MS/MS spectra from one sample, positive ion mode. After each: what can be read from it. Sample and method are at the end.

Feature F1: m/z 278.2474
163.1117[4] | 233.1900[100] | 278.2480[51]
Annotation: No confident formula. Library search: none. Retention time: 8.5 min.

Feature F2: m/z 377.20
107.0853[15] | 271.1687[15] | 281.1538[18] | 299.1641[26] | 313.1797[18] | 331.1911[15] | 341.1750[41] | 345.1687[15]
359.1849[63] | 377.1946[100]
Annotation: By mass alone: 107.0853 C8H11+. No confident formula. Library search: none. Retention time: 8.4 min.

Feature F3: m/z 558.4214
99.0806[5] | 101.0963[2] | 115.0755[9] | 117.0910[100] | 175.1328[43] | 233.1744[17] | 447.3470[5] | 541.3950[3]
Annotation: By mass alone: 117.0910 C6H13O2+, 115.0755 C6H11O2+. No confident formula. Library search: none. Retention time: 8.4 min.

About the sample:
Source given for the study: environmental samples
Instrument: Q Exactive
Material: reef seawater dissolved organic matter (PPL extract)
Extract: solid-phase extraction (PPL)
Setting: coral reef, Moorea
Project: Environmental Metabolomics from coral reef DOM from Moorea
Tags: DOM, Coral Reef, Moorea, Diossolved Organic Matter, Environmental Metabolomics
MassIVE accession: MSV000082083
